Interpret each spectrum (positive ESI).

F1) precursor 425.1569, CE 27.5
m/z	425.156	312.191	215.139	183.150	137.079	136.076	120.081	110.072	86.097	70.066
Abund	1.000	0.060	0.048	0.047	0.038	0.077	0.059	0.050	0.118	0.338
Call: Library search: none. No confident formula. Low-mass fragments fit 136.076 C8H10NO+, 120.081 C8H10N+, 110.072 C5H8N3+, 86.097 C5H12N+. Often a marker: 136.076 (tyrosine immonium), 120.081 (phenylalanine immonium), 86.097 (leucine or isoleucine immonium); isomers are possible.

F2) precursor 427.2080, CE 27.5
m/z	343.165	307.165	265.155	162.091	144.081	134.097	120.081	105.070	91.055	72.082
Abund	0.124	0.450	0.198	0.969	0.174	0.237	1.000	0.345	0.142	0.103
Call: Best ion formula, uncertain: C20H31N2O8+. Confidence 0.51.
Assigned peaks: m/z 72.082 C4H10N+; m/z 91.055 C7H7+; m/z 105.070 C8H9+; m/z 120.081 C8H10N+; m/z 134.097 C9H12N+; m/z 144.081 C10H10N+; m/z 162.091 C10H12NO+; m/z 265.155 C14H21N2O3+; m/z 307.165 C16H23N2O4+

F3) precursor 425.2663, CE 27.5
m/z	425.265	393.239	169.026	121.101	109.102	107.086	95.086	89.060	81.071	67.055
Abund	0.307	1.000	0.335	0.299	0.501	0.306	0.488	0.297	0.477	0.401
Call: Ion C25H38NaO4+, likely [M+Na]+ of C25H38O4; structure open. Confidence 0.85.
Structure candidates for C25H38O4 [M+Na]+, most likely first: 0.17 Oxprenoate, CCCC1CC2=CC(=O)CCC2(C)C2CCC3(C)C(CCC3(O)CCC(=O)O)C12; 0.83 something else
Assigned peaks: m/z 67.055 C5H7+; m/z 81.071 C6H9+; m/z 95.086 C7H11+; m/z 107.086 C8H11+; m/z 109.102 C8H13+; m/z 121.101 C9H13+; m/z 169.026 C9H6NaO2+; m/z 425.265 C25H38NaO4+ (precursor)

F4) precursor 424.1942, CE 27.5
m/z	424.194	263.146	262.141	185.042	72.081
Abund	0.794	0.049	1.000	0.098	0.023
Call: Best ion formula, uncertain: C19H31NNaO8+. Confidence 0.74.
Assigned peaks: m/z 185.042 C6H10NaO5+; m/z 262.141 C13H21NNaO3+; m/z 424.194 C19H31NNaO8+ (precursor)

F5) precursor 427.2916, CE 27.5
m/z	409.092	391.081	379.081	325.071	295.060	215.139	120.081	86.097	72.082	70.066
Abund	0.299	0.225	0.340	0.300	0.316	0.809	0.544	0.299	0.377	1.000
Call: Ion C21H39N4O5+, likely [M+H]+ of C21H38N4O5; structure open. Confidence 0.75.
Structure candidates for C21H38N4O5 [M+H]+, most likely first: 0.10 CC(C)CC(NC(=O)C(N)C(C)C)C(=O)N1CCCC1C(=O)NC(C(=O)O)C(C)C; 0.04 CCC(C)C(N)C(=O)NC(C(=O)N1CCCC1C(=O)NC(C(=O)O)C(C)C)C(C)C (in silico); 0.03 CC(C)CC(N)C(=O)NC(C(=O)N1CCCC1C(=O)NC(C(=O)O)C(C)C)C(C)C (in silico); 0.03 CCC(C)C(NC(=O)C(N)C(C)C)C(=O)N1CCCC1C(=O)NC(C(=O)O)C(C)C (in silico); 0.80 something else
Assigned peaks: m/z 70.066 C4H8N+; m/z 72.082 C4H10N+; m/z 86.097 C5H12N+; m/z 120.081 C8H10N+; m/z 215.139 C10H19N2O3+

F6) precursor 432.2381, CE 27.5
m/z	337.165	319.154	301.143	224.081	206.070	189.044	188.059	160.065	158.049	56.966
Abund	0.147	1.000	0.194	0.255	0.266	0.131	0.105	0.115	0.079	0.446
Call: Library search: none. No confident formula.

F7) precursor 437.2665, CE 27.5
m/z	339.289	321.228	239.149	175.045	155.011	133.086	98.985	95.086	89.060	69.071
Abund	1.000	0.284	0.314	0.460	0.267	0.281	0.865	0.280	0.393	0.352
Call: Ion C21H42O7P+, likely [M+H]+ of C21H41O7P; structure open. Likely class: Glycerophospholipids. Confidence 0.92.
Assigned peaks: m/z 69.071 C5H9+; m/z 89.060 C4H9O2+; m/z 95.086 C7H11+; m/z 98.985 H4O4P+; m/z 133.086 C6H13O3+; m/z 155.011 C3H8O5P+; m/z 339.289 C21H39O3+

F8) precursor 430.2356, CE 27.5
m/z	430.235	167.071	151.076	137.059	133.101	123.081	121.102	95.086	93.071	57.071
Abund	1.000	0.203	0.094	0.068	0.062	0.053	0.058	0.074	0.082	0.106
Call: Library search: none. No confident formula. Low-mass fragments fit 167.071 C9H11O3+, 123.081 C8H11O+, 121.102 C9H13+, 95.086 C7H11+, 93.071 C7H9+.

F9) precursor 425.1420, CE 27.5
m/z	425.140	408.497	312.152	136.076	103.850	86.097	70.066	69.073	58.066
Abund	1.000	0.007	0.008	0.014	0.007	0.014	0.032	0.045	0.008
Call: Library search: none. No confident formula. Low-mass fragments fit 136.076 C8H10NO+, 86.097 C5H12N+, 70.066 C4H8N+. Often a marker: 136.076 (tyrosine immonium), 86.097 (leucine or isoleucine immonium), 70.066 (proline immonium); isomers are possible.

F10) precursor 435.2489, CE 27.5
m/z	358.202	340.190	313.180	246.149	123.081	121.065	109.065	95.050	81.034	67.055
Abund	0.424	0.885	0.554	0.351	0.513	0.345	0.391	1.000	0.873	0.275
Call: Ion C23H35N2O6+, likely [M+NH4]+ of C23H31NO6; structure open. Confidence 0.77.
Assigned peaks: m/z 67.055 C5H7+; m/z 81.034 C5H5O+; m/z 95.050 C6H7O+; m/z 109.065 C7H9O+; m/z 121.065 C8H9O+; m/z 123.081 C8H11O+; m/z 246.149 C15H20NO2+; m/z 313.180 C20H25O3+; m/z 340.190 C21H26NO3+; m/z 358.202 C21H28NO4+

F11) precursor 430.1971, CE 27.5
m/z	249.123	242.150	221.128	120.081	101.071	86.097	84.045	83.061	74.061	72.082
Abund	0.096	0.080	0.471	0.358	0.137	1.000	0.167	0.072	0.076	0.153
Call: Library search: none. Ranked ion formulas (unconfirmed): C22H28N3O6+ (score 0.49, explains 80%). Low-mass fragments fit 120.081 C8H10N+, 101.071 C4H9N2O+, 86.097 C5H12N+, 84.045 C4H6NO+, 83.061 C4H7N2+. Often a marker: 120.081 (phenylalanine immonium), 86.097 (leucine or isoleucine immonium), 84.045 (glutamate or glutamine fragment); isomers are possible.

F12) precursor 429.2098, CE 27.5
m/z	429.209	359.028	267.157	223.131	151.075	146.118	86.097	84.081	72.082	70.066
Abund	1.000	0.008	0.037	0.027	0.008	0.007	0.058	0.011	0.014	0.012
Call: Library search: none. No confident formula. Neutral losses: C6H10O5 to 267.157. Low-mass fragments fit 146.118 C7H16NO2+, 86.097 C5H12N+, 84.081 C5H10N+. Often a marker: 86.097 (leucine or isoleucine immonium), 84.081 (lysine or pipecolate immonium); isomers are possible.

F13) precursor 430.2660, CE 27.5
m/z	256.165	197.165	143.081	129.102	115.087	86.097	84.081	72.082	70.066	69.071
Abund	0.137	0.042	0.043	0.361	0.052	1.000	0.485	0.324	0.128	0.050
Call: Best ion formula, uncertain: C19H36N5O6+. The call may need more than this one scan. Confidence 0.57.
Assigned peaks: m/z 69.071 C5H9+; m/z 70.066 C4H8N+; m/z 72.082 C4H10N+; m/z 84.081 C5H10N+; m/z 86.097 C5H12N+; m/z 115.087 C5H11N2O+; m/z 129.102 C6H13N2O+; m/z 143.081 C6H11N2O2+; m/z 197.165 C11H21N2O+; m/z 256.165 C12H22N3O3+

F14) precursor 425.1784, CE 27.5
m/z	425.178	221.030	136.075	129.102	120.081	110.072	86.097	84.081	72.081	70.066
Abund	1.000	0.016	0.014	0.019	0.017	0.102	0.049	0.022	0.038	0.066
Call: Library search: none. No confident formula. Low-mass fragments fit 129.102 C6H13N2O+, 120.081 C8H10N+, 110.072 C5H8N3+, 86.097 C5H12N+, 84.081 C5H10N+. Often a marker: 120.081 (phenylalanine immonium), 110.072 (histidine immonium), 86.097 (leucine or isoleucine immonium); isomers are possible.

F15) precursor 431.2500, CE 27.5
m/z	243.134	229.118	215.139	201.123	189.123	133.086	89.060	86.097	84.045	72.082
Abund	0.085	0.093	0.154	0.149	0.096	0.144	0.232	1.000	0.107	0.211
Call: Best ion formula, uncertain: C19H35N4O7+. The call may need more than this one scan. Confidence 0.53.
Assigned peaks: m/z 72.082 C4H10N+; m/z 84.045 C4H6NO+; m/z 86.097 C5H12N+; m/z 89.060 C4H9O2+; m/z 133.086 C6H13O3+; m/z 189.123 C8H17N2O3+; m/z 201.123 C9H17N2O3+; m/z 215.139 C10H19N2O3+; m/z 229.118 C10H17N2O4+; m/z 243.134 C11H19N2O4+

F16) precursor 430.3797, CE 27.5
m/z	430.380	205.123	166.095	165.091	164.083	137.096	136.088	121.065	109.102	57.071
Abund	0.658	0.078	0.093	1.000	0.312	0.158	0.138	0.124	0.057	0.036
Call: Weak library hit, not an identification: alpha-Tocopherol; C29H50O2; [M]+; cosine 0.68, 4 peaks. No confident formula. Low-mass fragments fit 137.096 C9H13O+, 121.065 C8H9O+, 109.102 C8H13+.

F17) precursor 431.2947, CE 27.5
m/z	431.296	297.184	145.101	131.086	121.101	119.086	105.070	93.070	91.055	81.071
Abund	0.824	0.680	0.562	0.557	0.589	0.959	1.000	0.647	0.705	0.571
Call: Best ion formula, uncertain: C30H39O2+. Confidence 0.76.
Assigned peaks: m/z 81.071 C6H9+; m/z 91.055 C7H7+; m/z 93.070 C7H9+; m/z 105.070 C8H9+; m/z 119.086 C9H11+; m/z 121.101 C9H13+; m/z 131.086 C10H11+; m/z 145.101 C11H13+; m/z 431.296 C30H39O2+ (precursor)

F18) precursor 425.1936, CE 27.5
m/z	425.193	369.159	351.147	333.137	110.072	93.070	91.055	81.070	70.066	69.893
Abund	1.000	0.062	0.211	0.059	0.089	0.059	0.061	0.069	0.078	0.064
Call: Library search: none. No confident formula. Low-mass fragments fit 110.072 C5H8N3+, 93.070 C7H9+, 91.055 C7H7+, 81.070 C6H9+, 70.066 C4H8N+. Often a marker: 110.072 (histidine immonium), 91.055 (benzyl or tropylium), 70.066 (proline immonium); isomers are possible.

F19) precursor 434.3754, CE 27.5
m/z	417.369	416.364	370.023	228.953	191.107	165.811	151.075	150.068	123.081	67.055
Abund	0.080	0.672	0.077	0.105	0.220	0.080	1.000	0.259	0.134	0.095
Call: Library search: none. Ranked ion formulas (unconfirmed): C26H48N3O2+ (score 0.54, explains 68%). If right, neutral C26H47N3O2, [M+H]+. Under C26H48N3O2+: assigned ions: 416.364 C26H46N3O+, 191.107 C12H15O2+, 151.075 C9H11O2+, 123.081 C8H11O+, 67.055 C5H7+.

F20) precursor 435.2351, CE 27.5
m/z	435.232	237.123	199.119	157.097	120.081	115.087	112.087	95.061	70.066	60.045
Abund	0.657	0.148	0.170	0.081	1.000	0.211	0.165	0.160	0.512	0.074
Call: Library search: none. No confident formula. Low-mass fragments fit 157.097 C7H13N2O2+, 120.081 C8H10N+, 115.087 C5H11N2O+, 112.087 C5H10N3+, 95.061 C5H7N2+. Often a marker: 120.081 (phenylalanine immonium); isomers are possible.

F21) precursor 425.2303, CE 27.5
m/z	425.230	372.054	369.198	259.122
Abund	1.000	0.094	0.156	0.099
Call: Best ion formula, uncertain: C24H34NaO5+.

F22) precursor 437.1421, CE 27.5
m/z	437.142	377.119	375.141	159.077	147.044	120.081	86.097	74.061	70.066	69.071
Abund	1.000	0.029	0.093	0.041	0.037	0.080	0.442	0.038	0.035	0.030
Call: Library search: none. Ranked ion formulas (unconfirmed): C17H21N6O8+ (score 0.15, explains 74%). Low-mass fragments fit 159.077 C6H11N2O3+, 120.081 C8H10N+, 86.097 C5H12N+. Often a marker: 120.081 (phenylalanine immonium), 86.097 (leucine or isoleucine immonium); isomers are possible.

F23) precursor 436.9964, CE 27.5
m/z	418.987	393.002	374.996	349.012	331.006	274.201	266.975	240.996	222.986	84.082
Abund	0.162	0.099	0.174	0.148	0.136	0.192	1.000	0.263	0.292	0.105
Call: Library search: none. No confident formula. Neutral losses: H2O to 418.987.

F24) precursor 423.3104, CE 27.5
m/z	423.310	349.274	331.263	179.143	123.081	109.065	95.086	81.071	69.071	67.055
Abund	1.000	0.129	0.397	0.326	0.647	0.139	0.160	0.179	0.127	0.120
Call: Ion C25H43O5+, likely [M+H]+ of C25H42O5; structure open. Confidence 0.82.
Structure candidates for C25H42O5 [M+H]+, most likely first: 0.16 CCCCCc1oc(C=CCCCCCCCCC(=O)OCC(O)CO)c(C)c1C (in silico); 0.84 something else
Assigned peaks: m/z 67.055 C5H7+; m/z 69.071 C5H9+; m/z 81.071 C6H9+; m/z 95.086 C7H11+; m/z 109.065 C7H9O+; m/z 123.081 C8H11O+; m/z 179.143 C12H19O+; m/z 331.263 C22H35O2+; m/z 349.274 C22H37O3+; m/z 423.310 C25H43O5+ (precursor)

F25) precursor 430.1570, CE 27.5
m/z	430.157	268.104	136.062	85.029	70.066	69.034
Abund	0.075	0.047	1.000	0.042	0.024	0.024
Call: [M+H]+ of C16H23N5O9; a weak lead is Nc1ncnc2c1ncn2C1OC(CO)C(OC2OC(CO)C(O)C(O)C2O)C1O or something close to it. Likely class: Purine nucleosides. Confidence 0.51.
Structure candidates for C16H23N5O9 [M+H]+, most likely first: 0.24 Nc1ncnc2c1ncn2C1OC(CO)C(OC2OC(CO)C(O)C(O)C2O)C1O; 0.07 Nc1ncnc2c1ncn2C1OC(COC2OC(CO)C(O)C(O)C2O)C(O)C1O (in silico); 0.69 something else
Assigned peaks: m/z 85.029 C4H5O2+; m/z 136.062 C5H6N5+; m/z 430.157 C16H24N5O9+ (precursor)

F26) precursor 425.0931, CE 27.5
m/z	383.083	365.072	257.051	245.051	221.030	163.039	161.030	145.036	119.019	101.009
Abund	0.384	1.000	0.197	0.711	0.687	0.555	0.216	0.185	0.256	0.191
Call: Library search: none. No confident formula. Neutral losses: C2H2O to 383.083, C2H4O2 to 365.072.

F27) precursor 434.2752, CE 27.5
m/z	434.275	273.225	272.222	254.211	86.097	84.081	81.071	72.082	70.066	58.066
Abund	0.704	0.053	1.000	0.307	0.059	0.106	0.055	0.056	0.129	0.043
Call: Ion C21H40NO8+, likely [M+H]+ of C21H39NO8; structure open. Confidence 0.85.
Assigned peaks: m/z 58.066 C3H8N+; m/z 70.066 C4H8N+; m/z 72.082 C4H10N+; m/z 81.071 C6H9+; m/z 84.081 C5H10N+; m/z 86.097 C5H12N+; m/z 254.211 C15H28NO2+; m/z 272.222 C15H30NO3+; m/z 434.275 C21H40NO8+ (precursor)

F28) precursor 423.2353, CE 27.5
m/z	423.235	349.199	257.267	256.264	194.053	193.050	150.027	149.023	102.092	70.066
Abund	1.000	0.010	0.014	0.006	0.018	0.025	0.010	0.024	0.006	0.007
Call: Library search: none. No confident formula. Low-mass fragments fit 102.092 C5H12NO+.

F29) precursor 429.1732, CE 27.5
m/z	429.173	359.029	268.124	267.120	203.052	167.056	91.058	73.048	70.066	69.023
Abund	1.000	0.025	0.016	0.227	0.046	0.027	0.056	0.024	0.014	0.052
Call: Best ion formula, uncertain: C18H30NaO10+. Confidence 0.70.
Assigned peaks: m/z 167.056 C5H11O6+; m/z 203.052 C6H12NaO6+; m/z 267.120 C12H20NaO5+; m/z 429.173 C18H30NaO10+ (precursor)

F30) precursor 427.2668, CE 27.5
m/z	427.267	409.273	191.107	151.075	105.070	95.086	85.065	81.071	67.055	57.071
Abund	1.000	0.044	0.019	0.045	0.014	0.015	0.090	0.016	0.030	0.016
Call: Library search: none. No confident formula. Low-mass fragments fit 105.070 C8H9+, 95.086 C7H11+, 85.065 C5H9O+.

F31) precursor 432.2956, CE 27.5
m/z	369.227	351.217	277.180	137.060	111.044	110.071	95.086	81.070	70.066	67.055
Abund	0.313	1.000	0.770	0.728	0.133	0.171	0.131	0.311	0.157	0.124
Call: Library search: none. Ranked ion formulas (unconfirmed): C22H42NO7+ (score 0.51, explains 56%). Under C22H42NO7+: fragments: 369.227 C20H33O6+, 351.217 C20H31O5+, 137.060 C8H9O2+, 111.044 C6H7O2+, 95.086 C7H11+, 81.070 C6H9+, 70.066 C4H8N+, 67.055 C5H7+.

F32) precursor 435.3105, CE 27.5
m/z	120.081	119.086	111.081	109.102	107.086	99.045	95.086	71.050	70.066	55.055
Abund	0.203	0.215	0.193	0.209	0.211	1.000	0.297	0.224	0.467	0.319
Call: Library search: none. No confident formula. Low-mass fragments fit 120.081 C8H10N+, 119.086 C9H11+, 111.081 C7H11O+, 109.102 C8H13+, 107.086 C8H11+, 99.045 C5H7O2+, 95.086 C7H11+. Often a marker: 120.081 (phenylalanine immonium); isomers are possible.

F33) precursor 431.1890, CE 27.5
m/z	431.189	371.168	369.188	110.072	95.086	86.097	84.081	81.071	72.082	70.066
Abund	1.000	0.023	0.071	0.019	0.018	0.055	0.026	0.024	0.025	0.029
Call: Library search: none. No confident formula. Neutral losses: C2H4O2 to 371.168. Low-mass fragments fit 110.072 C5H8N3+, 95.086 C7H11+, 86.097 C5H12N+, 84.081 C5H10N+. Often a marker: 110.072 (histidine immonium), 86.097 (leucine or isoleucine immonium), 84.081 (lysine or pipecolate immonium); isomers are possible.

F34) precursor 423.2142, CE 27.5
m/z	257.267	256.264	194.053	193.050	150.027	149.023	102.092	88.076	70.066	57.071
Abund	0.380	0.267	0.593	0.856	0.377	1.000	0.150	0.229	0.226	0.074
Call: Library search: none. No confident formula. Low-mass fragments fit 102.092 C5H12NO+, 88.076 C4H10NO+.
